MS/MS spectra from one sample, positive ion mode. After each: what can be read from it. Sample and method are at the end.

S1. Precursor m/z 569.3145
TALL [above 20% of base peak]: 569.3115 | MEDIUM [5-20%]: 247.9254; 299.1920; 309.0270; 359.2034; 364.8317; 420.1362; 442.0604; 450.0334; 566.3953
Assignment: Tentative composition C24H50NaO13+. Another ion of the same compound would help confirm this. Elutes at 174 s.

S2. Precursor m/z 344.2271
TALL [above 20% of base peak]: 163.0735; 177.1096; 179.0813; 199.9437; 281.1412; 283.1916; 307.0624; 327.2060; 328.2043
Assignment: Ion formula C14H34NO8+; adduct and structure open. A better scan would help confirm this. Much of the strong signal is not assigned to this ion. Elutes at 145 s.

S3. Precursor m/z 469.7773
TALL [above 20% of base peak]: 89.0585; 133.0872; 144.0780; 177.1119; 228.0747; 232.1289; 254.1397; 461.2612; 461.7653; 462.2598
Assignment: By mass alone: 89.0585 C4H9O2+. Possible markers: 89.0585 (polyethylene glycol unit). Elutes at 206 s.

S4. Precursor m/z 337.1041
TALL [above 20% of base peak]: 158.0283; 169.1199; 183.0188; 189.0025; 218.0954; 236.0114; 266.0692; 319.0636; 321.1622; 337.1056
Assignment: Tentative formulas, best first: C15H17N2O7+, score 0.16. Elutes at 201 s.

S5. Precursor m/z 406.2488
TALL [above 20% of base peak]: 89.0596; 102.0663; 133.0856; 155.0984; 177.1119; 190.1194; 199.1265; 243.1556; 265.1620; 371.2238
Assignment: By mass alone: 89.0596 C4H9O2+. Possible markers: 89.0596 (polyethylene glycol unit). Elutes at 199 s.

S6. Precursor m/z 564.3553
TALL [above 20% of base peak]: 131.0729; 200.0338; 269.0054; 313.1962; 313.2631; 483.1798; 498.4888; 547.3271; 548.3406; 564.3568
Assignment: Tentative composition C24H54NO13+. A better scan would help confirm this. Much of the strong signal is not assigned to this ion. Elutes at 173 s.

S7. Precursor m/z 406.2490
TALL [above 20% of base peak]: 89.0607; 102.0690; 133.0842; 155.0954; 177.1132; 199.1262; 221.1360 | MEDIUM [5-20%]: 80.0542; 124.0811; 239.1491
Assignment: By mass alone: 89.0607 C4H9O2+. Possible markers: 89.0607 (polyethylene glycol unit). Elutes at 201 s.

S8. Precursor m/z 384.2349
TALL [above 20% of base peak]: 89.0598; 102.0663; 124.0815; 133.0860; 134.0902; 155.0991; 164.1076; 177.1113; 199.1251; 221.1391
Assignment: By mass alone: 89.0598 C4H9O2+. Possible markers: 89.0598 (polyethylene glycol unit). Elutes at 197 s.

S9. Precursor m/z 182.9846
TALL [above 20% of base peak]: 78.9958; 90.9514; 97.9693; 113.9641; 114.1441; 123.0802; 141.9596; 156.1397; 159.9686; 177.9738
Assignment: Reads as inorganic or metal-containing ion. A better scan would help confirm this. Elutes at 138 s.

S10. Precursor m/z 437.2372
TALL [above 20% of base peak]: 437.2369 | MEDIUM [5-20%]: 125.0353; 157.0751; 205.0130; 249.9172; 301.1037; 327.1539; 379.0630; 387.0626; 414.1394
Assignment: Tentative composition C18H38NaO10+. Another ion of the same compound would help confirm this. Elutes at 160 s.

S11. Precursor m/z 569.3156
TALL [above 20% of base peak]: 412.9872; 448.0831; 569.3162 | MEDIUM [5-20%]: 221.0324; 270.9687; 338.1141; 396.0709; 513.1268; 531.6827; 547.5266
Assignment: Tentative composition C24H50NaO13+. Another ion of the same compound would help confirm this. Much of the strong signal is not assigned to this ion. Elutes at 172 s.

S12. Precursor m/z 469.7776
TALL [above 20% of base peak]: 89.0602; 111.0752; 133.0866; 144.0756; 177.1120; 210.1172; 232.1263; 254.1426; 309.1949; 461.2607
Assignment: By mass alone: 144.0756 C5H10N3O2+, 89.0602 C4H9O2+. Possible markers: 89.0602 (polyethylene glycol unit). Elutes at 206 s.

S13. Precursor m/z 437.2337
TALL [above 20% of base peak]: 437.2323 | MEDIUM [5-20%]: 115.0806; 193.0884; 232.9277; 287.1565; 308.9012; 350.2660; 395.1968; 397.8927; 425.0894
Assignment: Tentative composition C18H38NaO10+. Another ion of the same compound would help confirm this. Elutes at 157 s.

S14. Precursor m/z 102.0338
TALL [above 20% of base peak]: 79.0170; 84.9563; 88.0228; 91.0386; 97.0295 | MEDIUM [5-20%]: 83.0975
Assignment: Unassigned. Elutes at 149 s.

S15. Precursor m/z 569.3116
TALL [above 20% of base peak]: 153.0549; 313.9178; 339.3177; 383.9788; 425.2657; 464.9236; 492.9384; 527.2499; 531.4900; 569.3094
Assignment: Tentative composition C24H50NaO13+. Another ion of the same compound would help confirm this. Much of the strong signal is not assigned to this ion. Elutes at 165 s.

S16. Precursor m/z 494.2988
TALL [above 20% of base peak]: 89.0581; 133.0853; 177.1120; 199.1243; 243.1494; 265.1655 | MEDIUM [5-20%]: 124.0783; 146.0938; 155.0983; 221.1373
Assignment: No confident match or formula. Elutes at 211 s.

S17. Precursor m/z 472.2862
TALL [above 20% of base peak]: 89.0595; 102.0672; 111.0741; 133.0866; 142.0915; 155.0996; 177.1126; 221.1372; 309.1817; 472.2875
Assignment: By mass alone: 89.0595 C4H9O2+. Possible markers: 89.0595 (polyethylene glycol unit). Elutes at 208 s.

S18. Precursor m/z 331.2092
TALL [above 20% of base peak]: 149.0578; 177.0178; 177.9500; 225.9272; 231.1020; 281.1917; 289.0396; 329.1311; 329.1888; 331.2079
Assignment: Ion formula C15H32NaO6+; adduct and structure open. Another ion of the same compound would help confirm this. Much of the strong signal is not assigned to this ion. Elutes at 207 s.

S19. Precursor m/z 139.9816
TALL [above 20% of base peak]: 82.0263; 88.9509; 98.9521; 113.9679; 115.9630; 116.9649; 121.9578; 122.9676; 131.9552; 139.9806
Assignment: Reads as inorganic or metal-containing ion. A better scan would help confirm this. Elutes at 134 s.

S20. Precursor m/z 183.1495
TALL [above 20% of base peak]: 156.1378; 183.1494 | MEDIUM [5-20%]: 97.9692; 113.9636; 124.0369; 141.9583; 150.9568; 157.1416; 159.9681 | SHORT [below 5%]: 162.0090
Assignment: Ion C10H19N2O+, likely [M+H]+ of C10H18N2O; structure open. A better scan would help confirm this. Elutes at 204 s.
Peak formulas, by exact mass: 183.1494: precursor; 156.1378: C9H18NO+

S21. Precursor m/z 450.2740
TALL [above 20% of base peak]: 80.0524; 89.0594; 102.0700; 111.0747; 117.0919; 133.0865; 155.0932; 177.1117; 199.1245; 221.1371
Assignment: By mass alone: 117.0919 C6H13O2+, 89.0594 C4H9O2+. Possible markers: 89.0594 (polyethylene glycol unit). Elutes at 205 s.

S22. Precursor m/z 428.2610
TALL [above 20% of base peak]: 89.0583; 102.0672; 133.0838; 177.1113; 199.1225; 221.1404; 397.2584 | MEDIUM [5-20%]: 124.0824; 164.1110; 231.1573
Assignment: By mass alone: 89.0583 C4H9O2+. Possible markers: 89.0583 (polyethylene glycol unit). Elutes at 204 s.

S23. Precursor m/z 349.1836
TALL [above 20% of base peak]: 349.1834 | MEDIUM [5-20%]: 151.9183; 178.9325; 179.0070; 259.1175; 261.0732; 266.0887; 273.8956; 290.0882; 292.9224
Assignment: Ion formula C14H30NaO8+; adduct and structure open. Another ion of the same compound would help confirm this. Elutes at 143 s.

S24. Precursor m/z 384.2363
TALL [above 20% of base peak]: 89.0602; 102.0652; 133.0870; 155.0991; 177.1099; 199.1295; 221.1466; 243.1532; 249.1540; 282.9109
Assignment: By mass alone: 102.0652 C3H8N3O+, 89.0602 C4H9O2+. Possible markers: 89.0602 (polyethylene glycol unit). Elutes at 189 s.

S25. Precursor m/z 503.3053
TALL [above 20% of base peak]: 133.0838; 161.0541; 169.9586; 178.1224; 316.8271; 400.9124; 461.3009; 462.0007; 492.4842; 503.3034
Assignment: Ion formula C22H47O12+; adduct and structure open. A better scan would help confirm this. Much of the strong signal is not assigned to this ion. Elutes at 169 s.

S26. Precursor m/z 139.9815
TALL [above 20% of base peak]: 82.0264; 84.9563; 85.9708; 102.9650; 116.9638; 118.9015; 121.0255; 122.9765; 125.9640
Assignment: Reads as inorganic or metal-containing ion. A better scan would help confirm this. Elutes at 131 s.

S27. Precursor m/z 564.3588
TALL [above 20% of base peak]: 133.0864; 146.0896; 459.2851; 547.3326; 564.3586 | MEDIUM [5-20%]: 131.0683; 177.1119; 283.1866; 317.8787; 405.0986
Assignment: Tentative composition C24H54NO13+. Elutes at 176 s.

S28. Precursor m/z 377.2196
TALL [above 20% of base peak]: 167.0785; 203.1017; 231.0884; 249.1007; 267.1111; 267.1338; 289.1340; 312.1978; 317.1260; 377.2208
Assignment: Tentative formulas, best first: C17H34N2O5P+, score 0.08. Elutes at 227 s.

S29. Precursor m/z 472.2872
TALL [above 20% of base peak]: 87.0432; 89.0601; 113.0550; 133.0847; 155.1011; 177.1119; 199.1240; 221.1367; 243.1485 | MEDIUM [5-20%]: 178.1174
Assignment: By mass alone: 89.0601 C4H9O2+, 87.0432 C4H7O2+. Possible markers: 89.0601 (polyethylene glycol unit). Elutes at 209 s.

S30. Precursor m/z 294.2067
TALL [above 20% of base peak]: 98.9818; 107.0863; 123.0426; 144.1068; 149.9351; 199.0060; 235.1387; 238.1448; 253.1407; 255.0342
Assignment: Tentative composition C17H28NO3+. Much of the strong signal is not assigned to this ion. Elutes at 134 s.

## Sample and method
Study organism: Homo sapiens
MS platform: maXis
Preparation in this study: Products extracted in 50:50 ethanol/water, dried, resuspended with internal standards (fluconazole, amitriptyline); UPLC C18 column, maXis Q-TOF, positive ESI, data-dependent MS/MS, m/z 80-2000.
Sample: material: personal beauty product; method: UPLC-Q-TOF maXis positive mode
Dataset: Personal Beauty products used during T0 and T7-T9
